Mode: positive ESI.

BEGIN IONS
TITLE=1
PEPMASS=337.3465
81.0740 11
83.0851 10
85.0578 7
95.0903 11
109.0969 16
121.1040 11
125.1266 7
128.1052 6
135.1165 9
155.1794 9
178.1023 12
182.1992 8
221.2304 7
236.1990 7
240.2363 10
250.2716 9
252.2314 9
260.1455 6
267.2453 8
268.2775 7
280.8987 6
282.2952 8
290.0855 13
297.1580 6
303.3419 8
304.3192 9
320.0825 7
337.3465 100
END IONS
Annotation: Composition C23H45O+; not identified further. This scan alone may not settle the call. RT = 8.7 min

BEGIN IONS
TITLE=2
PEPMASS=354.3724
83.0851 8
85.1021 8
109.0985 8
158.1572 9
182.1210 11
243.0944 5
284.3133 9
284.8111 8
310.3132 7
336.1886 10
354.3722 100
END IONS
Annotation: Tentative composition C23H48NO+. This scan alone may not settle the call. RT = 8.7 min

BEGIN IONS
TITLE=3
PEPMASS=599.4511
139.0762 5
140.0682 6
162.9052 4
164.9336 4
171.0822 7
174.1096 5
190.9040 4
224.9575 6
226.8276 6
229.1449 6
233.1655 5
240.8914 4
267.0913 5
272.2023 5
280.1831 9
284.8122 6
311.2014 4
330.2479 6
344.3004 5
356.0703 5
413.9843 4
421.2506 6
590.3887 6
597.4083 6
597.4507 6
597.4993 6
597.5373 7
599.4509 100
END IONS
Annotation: Tentative composition C32H64NaO8+. This scan alone may not settle the call. RT = 8.7 min

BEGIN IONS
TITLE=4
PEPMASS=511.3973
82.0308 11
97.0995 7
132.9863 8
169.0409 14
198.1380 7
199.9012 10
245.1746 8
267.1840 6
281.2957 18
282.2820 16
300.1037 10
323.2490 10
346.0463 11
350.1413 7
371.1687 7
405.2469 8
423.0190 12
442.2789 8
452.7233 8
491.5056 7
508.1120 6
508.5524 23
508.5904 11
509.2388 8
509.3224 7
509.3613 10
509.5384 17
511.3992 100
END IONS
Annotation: Tentative composition C28H56NaO6+. This scan alone may not settle the call. Some main peaks are unassigned, so the spectrum may be mixed. RT = 8.7 min

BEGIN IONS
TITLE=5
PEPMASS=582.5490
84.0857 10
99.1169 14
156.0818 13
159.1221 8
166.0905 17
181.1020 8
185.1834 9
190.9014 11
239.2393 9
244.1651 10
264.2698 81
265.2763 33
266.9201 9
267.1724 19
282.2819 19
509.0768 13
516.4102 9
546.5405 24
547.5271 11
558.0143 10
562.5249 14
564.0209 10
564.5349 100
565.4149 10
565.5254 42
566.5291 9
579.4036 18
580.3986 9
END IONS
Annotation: Fragments with one fitting formula: 99.1169 C7H15+. No formula scored well. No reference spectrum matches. RT = 8.8 min

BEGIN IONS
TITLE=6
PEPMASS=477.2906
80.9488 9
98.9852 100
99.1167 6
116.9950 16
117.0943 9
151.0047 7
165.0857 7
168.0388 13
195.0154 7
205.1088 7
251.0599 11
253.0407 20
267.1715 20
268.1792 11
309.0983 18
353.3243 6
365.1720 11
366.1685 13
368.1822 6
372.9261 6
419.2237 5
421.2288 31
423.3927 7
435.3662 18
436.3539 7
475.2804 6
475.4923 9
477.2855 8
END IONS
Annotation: Precursor loses C4H8 to 421.2288. Fragments with one fitting formula: 99.1167 C7H15+. No formula scored well. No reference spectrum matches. RT = 8.9 min

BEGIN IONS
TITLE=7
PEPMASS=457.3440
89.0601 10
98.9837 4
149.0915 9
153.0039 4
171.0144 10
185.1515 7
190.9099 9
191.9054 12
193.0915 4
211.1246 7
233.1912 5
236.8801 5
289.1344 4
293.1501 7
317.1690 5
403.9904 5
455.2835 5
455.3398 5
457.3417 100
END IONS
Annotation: Tentative composition C28H45N2O3+. This scan alone may not settle the call. RT = 8.9 min

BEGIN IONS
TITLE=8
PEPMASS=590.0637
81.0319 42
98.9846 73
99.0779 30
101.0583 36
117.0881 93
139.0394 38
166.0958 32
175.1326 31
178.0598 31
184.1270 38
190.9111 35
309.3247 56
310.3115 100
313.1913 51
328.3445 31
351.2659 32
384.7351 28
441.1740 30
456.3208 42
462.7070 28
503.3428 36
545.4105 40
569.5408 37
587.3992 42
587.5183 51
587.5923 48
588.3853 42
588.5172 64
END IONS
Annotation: Reads as inorganic or metal-containing ion. This scan alone may not settle the call. (p = 0.61). RT = 8.9 min

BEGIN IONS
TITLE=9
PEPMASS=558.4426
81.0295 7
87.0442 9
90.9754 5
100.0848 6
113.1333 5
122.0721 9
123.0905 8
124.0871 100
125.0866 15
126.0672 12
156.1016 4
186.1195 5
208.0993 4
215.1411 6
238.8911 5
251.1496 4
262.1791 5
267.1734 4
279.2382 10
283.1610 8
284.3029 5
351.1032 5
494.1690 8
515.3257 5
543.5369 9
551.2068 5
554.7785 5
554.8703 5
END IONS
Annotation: Fragments with one fitting formula: 124.0871 C6H10N3+, 87.0442 C4H7O2+. No formula scored well. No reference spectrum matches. RT = 9.0 min

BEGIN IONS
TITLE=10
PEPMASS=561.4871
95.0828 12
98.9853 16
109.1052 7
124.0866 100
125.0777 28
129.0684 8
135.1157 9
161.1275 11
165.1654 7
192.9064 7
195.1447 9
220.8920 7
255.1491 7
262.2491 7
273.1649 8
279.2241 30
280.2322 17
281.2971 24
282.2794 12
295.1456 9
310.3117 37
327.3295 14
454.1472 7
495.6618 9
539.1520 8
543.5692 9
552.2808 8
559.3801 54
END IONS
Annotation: Tentative composition C36H65O4+. This scan alone may not settle the call. Some main peaks are unassigned, so the spectrum may be mixed. RT = 9.0 min

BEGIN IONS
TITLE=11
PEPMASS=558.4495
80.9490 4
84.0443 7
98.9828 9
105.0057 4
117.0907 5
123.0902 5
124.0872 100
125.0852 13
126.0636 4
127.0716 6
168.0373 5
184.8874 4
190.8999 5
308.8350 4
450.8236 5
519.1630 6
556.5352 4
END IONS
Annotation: Tentative composition C33H61NNaO4+. This ion alone may not settle the call. RT = 9.0 min

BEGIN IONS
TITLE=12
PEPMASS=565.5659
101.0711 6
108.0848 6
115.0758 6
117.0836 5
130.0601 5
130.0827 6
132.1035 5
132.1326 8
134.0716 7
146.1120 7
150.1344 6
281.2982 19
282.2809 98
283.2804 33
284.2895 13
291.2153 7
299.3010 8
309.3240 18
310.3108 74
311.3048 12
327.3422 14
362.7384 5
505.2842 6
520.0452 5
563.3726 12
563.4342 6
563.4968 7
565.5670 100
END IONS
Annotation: Composition C36H73N2O2+; not identified further. This scan alone may not settle the call. RT = 9.1 min

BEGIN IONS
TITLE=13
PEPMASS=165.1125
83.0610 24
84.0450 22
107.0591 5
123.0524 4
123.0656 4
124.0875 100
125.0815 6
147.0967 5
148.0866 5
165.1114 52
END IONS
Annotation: Fragments with one fitting formula: 124.0875 C6H10N3+, 83.0610 C4H7N2+. No formula scored well. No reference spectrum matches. RT = 9.1 min

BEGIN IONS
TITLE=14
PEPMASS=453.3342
98.9824 3
187.0368 45 C4H12O6P+
188.0386 7
453.3346 100 C23H50O6P+ (precursor)
END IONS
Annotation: Tentative composition C23H50O6P+. This scan alone may not settle the call. (p = 0.79). RT = 9.2 min.
Chance of each structure for C23H49O6P [M+H]+: 0.08 2,3-dihydroxypropyl icosyl hydrogen phosphate, CCCCCCCCCCCCCCCCCCCCOP(=O)(O)OCC(O)CO; 0.03 CC(C)(CCCCCO)CCCCOCCCCC(C)(C)CCCCOP(=O)(O)O; 0.89 something else

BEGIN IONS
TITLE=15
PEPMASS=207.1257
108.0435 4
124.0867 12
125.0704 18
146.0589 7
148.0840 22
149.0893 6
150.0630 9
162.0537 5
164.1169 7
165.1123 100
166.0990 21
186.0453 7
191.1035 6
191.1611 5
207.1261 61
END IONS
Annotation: Fragments with one fitting formula: 124.0867 C6H10N3+. No formula scored well. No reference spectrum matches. RT = 9.2 min

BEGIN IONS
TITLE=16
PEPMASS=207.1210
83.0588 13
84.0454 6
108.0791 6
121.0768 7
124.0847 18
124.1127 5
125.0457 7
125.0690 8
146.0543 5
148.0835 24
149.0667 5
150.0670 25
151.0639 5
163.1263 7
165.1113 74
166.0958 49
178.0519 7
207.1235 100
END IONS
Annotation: Precursor loses C2H2O to 165.1113. No formula scored well. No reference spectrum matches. RT = 9.2 min

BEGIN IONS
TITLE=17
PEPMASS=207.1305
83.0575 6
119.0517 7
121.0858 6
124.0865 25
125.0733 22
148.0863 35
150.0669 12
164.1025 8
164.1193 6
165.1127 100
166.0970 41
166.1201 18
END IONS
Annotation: No formula scored well. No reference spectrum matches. RT = 9.3 min

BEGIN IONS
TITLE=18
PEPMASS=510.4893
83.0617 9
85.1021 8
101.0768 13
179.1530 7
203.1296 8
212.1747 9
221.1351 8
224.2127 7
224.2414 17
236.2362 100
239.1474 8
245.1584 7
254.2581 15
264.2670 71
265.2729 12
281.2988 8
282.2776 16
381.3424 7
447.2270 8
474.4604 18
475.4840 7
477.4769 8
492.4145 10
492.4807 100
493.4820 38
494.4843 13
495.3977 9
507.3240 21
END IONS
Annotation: Tentative composition C32H64NO3+. RT = 9.4 min

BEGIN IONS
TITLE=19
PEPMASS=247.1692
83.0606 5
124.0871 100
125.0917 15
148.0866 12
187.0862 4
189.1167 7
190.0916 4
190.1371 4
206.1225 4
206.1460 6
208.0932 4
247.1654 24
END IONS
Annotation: Tentative composition C16H23O2+. This scan alone may not settle the call. RT = 9.4 min

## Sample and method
Organism or sample type: Homo sapiens
Instrument: maXis
Study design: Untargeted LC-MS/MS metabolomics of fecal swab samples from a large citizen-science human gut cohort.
Material: feces
Clinical group: unhealthy (not otherwise specified)
Extract: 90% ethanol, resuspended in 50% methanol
Study: AmericanGut3K dataset
Repository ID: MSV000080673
